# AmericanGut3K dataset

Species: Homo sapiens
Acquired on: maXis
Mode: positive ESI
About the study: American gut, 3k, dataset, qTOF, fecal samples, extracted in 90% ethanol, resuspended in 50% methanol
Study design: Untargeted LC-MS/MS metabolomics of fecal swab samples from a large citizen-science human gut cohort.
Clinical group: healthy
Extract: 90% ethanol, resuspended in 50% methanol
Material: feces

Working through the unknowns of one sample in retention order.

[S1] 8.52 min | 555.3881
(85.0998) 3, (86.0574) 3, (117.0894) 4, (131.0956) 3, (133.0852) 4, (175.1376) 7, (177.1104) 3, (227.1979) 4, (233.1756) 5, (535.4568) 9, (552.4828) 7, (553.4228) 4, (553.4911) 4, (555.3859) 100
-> Composition C29H56NaO8+; not identified further. This ion alone may not settle the call.

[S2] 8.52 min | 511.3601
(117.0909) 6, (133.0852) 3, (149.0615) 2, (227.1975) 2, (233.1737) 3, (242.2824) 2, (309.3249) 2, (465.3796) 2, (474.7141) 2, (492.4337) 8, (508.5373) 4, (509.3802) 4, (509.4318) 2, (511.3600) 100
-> Composition C27H52NaO7+; not identified further. This ion alone may not settle the call.

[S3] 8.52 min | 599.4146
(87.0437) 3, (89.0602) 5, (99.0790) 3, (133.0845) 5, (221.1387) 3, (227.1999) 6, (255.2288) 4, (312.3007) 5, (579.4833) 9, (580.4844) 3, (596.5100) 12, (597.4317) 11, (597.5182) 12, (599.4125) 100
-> Ion formula probably C33H59O9+. This scan alone may not settle the call.

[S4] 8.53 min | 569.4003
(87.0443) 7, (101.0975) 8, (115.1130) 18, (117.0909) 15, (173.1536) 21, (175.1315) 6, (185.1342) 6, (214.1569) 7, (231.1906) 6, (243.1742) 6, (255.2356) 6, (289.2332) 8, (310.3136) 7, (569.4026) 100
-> Ion formula probably C30H58NaO8+. This scan alone may not settle the call.

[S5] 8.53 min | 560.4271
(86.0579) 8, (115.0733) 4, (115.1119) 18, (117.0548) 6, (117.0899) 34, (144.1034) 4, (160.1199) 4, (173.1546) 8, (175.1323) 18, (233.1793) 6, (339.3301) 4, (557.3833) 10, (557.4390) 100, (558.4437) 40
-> Fragments with one fitting formula: 117.0548 C5H9O3+, 115.1119 C7H15O+.

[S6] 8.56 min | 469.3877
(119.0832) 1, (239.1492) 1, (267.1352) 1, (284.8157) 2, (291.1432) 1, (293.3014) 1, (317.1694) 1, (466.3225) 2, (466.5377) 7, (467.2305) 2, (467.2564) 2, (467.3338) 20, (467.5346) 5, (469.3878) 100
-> Ion formula probably C26H54NaO5+. This ion alone may not settle the call.

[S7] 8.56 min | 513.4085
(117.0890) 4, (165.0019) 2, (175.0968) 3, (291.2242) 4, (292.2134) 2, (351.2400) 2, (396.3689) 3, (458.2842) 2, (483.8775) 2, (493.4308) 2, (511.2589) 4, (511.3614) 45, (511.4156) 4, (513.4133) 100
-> Ion formula probably C28H58NaO6+. This ion alone may not settle the call.

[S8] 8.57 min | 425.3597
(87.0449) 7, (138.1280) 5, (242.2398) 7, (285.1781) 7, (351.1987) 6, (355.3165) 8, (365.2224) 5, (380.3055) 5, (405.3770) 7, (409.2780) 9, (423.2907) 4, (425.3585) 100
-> Ion formula probably C26H49O4+. This scan alone may not settle the call.

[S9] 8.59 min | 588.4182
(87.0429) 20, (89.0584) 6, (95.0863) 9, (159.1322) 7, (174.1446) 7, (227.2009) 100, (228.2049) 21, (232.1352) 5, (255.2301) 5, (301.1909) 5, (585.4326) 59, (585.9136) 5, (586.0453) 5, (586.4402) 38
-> Fragments with one fitting formula: 95.0863 C7H11+, 87.0429 C4H7O2+.

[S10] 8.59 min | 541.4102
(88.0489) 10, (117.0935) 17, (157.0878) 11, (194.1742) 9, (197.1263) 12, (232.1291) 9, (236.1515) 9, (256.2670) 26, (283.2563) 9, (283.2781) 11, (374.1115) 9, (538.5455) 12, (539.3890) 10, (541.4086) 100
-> Not annotated.

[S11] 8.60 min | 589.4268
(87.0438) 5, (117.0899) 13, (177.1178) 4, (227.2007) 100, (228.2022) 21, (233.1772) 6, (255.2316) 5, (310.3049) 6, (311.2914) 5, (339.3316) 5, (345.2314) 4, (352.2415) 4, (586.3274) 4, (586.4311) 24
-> Tentatively CCCCCCCCCCCCCCOCCOCCOCCOCCOCCOCCOCCOCCO or a related isomer (C30H62O9, [M+Na]+). This ion alone may not settle the call.
Assigned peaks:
- 87.0438 C4H7O2+
- 117.0899 C6H13O2+
- 227.2007 C14H27O2+
- 255.2316 C16H31O2+

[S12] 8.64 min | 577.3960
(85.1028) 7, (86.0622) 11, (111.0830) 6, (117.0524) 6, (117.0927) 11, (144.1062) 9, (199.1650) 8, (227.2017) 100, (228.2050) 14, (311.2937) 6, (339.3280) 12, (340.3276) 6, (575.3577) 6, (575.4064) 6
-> Ion formula probably C30H57O10+. This scan alone may not settle the call.

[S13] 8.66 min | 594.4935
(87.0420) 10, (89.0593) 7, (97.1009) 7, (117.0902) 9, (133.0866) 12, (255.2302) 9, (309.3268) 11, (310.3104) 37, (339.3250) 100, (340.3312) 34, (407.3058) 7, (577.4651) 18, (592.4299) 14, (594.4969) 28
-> Ion formula probably C32H68NO8+. This ion alone may not settle the call.

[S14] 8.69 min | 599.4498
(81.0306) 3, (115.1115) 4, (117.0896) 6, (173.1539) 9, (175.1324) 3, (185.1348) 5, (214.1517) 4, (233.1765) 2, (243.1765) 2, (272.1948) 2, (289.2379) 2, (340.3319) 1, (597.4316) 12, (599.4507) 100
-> Ion formula probably C32H64NaO8+. This scan alone may not settle the call.

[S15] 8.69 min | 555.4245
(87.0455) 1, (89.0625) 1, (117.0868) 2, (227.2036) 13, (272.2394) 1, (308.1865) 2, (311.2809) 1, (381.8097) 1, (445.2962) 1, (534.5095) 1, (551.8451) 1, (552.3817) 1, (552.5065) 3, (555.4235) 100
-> Composition C30H60NaO7+; not identified further. This scan alone may not settle the call.

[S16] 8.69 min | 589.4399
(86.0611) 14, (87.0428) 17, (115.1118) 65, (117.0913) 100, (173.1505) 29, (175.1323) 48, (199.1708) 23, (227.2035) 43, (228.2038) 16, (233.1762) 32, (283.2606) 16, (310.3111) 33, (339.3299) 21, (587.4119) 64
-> Fragments with one fitting formula: 117.0913 C6H13O2+, 115.1118 C7H15O+.

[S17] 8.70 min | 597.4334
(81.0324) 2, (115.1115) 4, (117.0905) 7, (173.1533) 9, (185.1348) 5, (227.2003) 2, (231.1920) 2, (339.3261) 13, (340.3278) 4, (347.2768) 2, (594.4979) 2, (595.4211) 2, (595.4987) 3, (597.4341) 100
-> Ion formula probably C32H62NaO8+. This ion alone may not settle the call.
Assigned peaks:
- 81.0324 C5H5O+
- 115.1115 C7H15O+
- 117.0905 C6H13O2+
- 173.1533 C10H21O2+
- 227.2003 C14H27O2+
- 339.3261 C22H43O2+
- 347.2768 C19H39O5+
- 597.4341 C32H62NaO8+ (precursor)

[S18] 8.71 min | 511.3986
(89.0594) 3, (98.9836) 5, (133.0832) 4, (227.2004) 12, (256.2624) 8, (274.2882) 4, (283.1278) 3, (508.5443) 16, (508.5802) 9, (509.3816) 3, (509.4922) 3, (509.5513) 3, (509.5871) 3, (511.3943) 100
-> Ion formula probably C28H56NaO6+. This scan alone may not settle the call.

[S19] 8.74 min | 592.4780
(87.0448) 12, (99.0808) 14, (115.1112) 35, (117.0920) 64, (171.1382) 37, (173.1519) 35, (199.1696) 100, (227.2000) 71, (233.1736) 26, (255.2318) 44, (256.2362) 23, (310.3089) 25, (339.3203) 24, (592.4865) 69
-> Fragments with one fitting formula: 171.1382 C10H19O2+, 99.0808 C6H11O+, 87.0448 C4H7O2+.

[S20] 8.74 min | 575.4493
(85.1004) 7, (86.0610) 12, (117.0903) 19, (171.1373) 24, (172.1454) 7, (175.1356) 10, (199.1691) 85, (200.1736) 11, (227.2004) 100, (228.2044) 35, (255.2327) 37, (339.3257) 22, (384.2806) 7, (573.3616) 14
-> Tentatively CCCCCCCCCCCC(=O)OCCOCCOCCOCCOCCOC(=O)CCCCCCCCC or a related isomer (C32H62O8, [M+H]+).
Possible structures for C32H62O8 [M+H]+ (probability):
- CCCCCCCCCCCC(=O)OCCOCCOCCOCCOCCOC(=O)CCCCCCCCC (64%)
- something else (36%)
Assigned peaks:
- 85.1004 C6H13+
- 117.0903 C6H13O2+
- 171.1373 C10H19O2+
- 199.1691 C12H23O2+
- 227.2004 C14H27O2+
- 255.2327 C16H31O2+
- 339.3257 C22H43O2+

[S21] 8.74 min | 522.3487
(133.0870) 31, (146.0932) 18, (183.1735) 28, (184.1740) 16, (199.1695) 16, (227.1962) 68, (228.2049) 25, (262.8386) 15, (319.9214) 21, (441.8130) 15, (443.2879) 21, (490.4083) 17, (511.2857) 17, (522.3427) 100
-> Not annotated.

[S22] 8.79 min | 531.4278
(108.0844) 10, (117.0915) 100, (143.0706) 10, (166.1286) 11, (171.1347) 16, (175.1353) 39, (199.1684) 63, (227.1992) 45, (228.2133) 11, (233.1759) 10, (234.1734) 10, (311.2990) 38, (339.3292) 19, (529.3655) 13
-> Composition C30H59O7+; not identified further. This scan alone may not settle the call.
Assigned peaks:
- 117.0915 C6H13O2+
- 143.0706 C7H11O3+
- 199.1684 C12H23O2+
- 227.1992 C14H27O2+

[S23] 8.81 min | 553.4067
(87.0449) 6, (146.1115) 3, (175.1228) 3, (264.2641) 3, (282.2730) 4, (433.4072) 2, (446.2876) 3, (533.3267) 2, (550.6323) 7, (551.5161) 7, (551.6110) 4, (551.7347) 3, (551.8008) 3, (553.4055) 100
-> Ion formula probably C30H58NaO7+. This ion alone may not settle the call.

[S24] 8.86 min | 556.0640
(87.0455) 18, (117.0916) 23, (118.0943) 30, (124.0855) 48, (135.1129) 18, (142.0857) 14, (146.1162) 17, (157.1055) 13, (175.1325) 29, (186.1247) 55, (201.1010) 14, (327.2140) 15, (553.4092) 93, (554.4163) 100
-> Fragments with one fitting formula: 117.0916 C6H13O2+.

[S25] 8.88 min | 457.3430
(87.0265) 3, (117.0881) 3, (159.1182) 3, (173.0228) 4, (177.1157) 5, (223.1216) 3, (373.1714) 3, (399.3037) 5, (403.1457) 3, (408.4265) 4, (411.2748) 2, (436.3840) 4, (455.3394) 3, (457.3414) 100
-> Ion formula probably C28H45N2O3+. This scan alone may not settle the call.

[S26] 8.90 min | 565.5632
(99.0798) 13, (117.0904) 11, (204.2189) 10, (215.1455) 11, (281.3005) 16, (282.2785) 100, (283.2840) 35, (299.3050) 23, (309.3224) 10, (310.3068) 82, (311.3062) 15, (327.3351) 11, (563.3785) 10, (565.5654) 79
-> Ion formula probably C36H73N2O2+. This scan alone may not settle the call.

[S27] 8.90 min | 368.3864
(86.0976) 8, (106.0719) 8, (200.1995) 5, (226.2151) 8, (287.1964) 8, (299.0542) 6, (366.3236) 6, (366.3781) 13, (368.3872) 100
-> Ion formula probably C24H50NO+. This scan alone may not settle the call.

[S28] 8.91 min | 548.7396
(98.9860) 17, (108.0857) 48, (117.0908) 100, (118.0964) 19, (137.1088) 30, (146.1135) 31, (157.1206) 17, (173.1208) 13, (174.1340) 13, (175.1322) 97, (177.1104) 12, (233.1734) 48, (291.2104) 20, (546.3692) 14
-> Fragments with one fitting formula: 174.1340 C6H16N5O+.

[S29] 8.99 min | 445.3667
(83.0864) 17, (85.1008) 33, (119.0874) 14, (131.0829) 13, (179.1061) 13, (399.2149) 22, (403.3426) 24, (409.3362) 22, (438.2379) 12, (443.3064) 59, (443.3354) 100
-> Ion formula probably C29H49O3+. This scan alone may not settle the call.
